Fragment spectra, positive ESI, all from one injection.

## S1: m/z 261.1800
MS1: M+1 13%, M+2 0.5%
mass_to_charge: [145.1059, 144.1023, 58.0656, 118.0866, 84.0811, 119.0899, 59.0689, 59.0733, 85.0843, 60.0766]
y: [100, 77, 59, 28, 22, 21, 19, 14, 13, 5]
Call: Unknown. Retention time: 10.0 min. CE 53.

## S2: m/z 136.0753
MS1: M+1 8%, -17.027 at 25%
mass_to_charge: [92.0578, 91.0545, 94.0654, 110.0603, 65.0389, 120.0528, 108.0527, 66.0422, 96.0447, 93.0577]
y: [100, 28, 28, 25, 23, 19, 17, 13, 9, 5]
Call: The ion is C8H10NO+. Some main peaks are unassigned, so the spectrum may be mixed. Retention time: 10.1 min. CE 53.

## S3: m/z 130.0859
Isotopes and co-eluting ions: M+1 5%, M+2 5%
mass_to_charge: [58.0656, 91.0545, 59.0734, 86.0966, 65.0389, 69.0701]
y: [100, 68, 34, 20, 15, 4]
label: ["C3H8N+ (loss of C3H4O2)", null, null, "C5H12N+ (loss of CO2)", "C5H5+ (loss of CH7NO2)", null]
Call: [M]+ of C6H12NO2; best candidate, uncertain: 2-(trimethylazaniumyl)prop-2-enoate, C=C(C(=O)[O-])[N+](C)(C)C. (p = 0.56). Retention time: 10.1 min. CE 53.
Possible structures (probability): 56% 2-(trimethylazaniumyl)prop-2-enoate, C=C(C(=O)[O-])[N+](C)(C)C as [M]+; 7% trimethyl(prop-2-enoyloxy)azanium, C=CC(=O)O[N+](C)(C)C as [M]+; 37% something else

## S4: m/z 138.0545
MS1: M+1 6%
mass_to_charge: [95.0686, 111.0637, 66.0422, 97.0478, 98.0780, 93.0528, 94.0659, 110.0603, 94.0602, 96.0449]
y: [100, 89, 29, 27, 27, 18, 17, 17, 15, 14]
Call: The ion is C7H8NO2+. Some main peaks are unassigned, so the spectrum may be mixed. Retention time: 10.1 min. CE 53.

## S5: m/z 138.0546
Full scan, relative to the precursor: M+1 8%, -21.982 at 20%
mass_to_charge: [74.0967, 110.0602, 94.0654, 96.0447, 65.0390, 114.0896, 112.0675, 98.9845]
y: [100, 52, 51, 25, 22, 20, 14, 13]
label: [null, "C6H8NO+ (loss of CO)", "C6H8N+ (loss of CO2)", "C5H6NO+ (loss of C2H2O)", "C5H5+ (loss of C2H3NO2)", null, null, null]
Call: The ion is C7H8NO2+. (p = 1.00). Retention time: 10.1 min. CE 53.

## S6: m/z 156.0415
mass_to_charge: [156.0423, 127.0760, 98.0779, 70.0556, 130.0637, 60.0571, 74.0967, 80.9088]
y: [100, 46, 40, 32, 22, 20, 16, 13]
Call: The ion is C5H11KNO2+. A better scan would help confirm this. Some main peaks are unassigned, so the spectrum may be mixed. Retention time: 10.2 min. CE 53.

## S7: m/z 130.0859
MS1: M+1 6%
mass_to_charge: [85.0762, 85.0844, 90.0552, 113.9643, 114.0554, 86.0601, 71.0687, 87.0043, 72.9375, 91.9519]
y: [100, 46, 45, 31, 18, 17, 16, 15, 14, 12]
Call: Ion formula probably C6H12NO2+. Some main peaks are unassigned, so the spectrum may be mixed. Retention time: 10.2 min. CE 53.

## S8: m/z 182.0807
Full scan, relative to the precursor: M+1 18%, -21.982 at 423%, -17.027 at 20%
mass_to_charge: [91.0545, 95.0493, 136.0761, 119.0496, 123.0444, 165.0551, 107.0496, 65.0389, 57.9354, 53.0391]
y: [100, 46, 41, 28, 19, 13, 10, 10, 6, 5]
label: ["C7H7+ benzyl/tropylium", "C6H7O+ (piece *c1ccc(O)cc1)", "C8H10NO+ tyrosine immonium", "C8H7O+ (loss of CH5NO2)", "C7H7O2+ (loss of C2H5NO)", "C9H9O3+ (loss of NH3)", "C7H7O+ hydroxybenzyl", "C5H5+", null, "C4H5+"]
Call: [M+H]+ of C9H11NO3, probably Tyrosine, NC(Cc1ccc(O)cc1)C(=O)O. (p = 0.88). Retention time: 10.3 min. CE 53.
Possible structures for C9H11NO3 [M+H]+ (probability): 88% Tyrosine, NC(Cc1ccc(O)cc1)C(=O)O; 12% something else

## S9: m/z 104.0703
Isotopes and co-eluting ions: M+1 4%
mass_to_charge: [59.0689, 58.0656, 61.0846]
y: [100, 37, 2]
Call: Ion C4H10NO2+, likely [M+H]+ of C4H9NO2; structure open. Some main peaks are unassigned, so the spectrum may be mixed. Retention time: 10.4 min. CE 53.

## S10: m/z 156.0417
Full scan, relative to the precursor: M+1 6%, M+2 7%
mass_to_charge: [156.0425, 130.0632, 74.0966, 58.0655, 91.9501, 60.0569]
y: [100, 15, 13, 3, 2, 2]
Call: The ion is C5H11KNO2+. A better scan would help confirm this. Retention time: 10.5 min. CE 53.

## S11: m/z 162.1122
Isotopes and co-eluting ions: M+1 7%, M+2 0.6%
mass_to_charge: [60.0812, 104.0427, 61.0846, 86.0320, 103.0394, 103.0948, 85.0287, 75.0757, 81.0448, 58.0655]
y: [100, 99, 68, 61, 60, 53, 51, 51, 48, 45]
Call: The ion is C7H16NO3+. Some main peaks are unassigned, so the spectrum may be mixed. Retention time: 10.7 min. CE 53.

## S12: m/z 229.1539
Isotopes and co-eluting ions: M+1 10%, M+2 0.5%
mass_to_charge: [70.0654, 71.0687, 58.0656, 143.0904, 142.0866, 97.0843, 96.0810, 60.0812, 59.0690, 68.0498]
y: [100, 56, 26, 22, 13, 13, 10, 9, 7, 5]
label: ["C4H8N+ pyrrolinium (proline/pyrrolidine immonium)", null, "C3H8N+", null, "C7H12NO2+ (loss of C4H9NO)", null, "C6H10N+", "C3H10N+ protonated trimethylamine", null, "C4H6N+"]
Call: [M]+ of C11H21N2O3, probably Tmap, CC(C(=O)N1CCCC1C(=O)[O-])[N+](C)(C)C. (p = 0.75). Retention time: 10.9 min. CE 53.
Possible structures for C11H20N2O3 [M]+ (probability): 75% Tmap, CC(C(=O)N1CCCC1C(=O)[O-])[N+](C)(C)C; 25% something else

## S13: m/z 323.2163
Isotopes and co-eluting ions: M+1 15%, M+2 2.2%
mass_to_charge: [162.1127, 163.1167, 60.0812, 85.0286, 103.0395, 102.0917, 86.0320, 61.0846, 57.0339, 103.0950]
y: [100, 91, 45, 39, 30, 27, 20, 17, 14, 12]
label: ["C7H16NO3+", null, "C3H10N+", "C4H5O2+", "C4H7O3+", "C5H12NO+", null, null, "C3H5O+", null]
Call: Ion formula probably C14H31N2O6+. A better scan would help confirm this. (p = 0.85). Retention time: 10.9 min. CE 53.

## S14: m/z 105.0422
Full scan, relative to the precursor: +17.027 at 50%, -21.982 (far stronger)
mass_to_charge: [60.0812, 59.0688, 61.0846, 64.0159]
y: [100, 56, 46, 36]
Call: The ion is C4H6N2Na+. This ion alone may not settle the call. Retention time: 11.0 min. CE 53.

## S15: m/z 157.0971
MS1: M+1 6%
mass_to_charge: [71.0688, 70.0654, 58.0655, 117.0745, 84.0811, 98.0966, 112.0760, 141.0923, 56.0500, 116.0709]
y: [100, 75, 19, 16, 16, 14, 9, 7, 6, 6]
label: [null, "C4H8N+ (loss of C3H5NO2)", "C3H8N+ (loss of C4H5NO2)", null, "C5H10N+ (loss of C2H3NO2)", "C6H12N+ (loss of CHNO2)", "C6H10NO+ (loss of CH3NO)", null, "C3H6N+", "C5H10NO2+ (loss of C2H3N)"]
Call: The ion is C7H13N2O2+. (p = 0.95). Retention time: 11.0 min. CE 53.

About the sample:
Source: Rattus norvegicus
Mass spectrometer: Thermo Q Exactive Orbitrap
This injection: health: chronic social isolation (depression model); treatment: vehicle (saline); time: 3 weeks treatment; material: serum; group: Chronic social isolation; chromatography: HILIC; SeQuant ZIC-HILIC (150 x 2.1mm,5um)
Study: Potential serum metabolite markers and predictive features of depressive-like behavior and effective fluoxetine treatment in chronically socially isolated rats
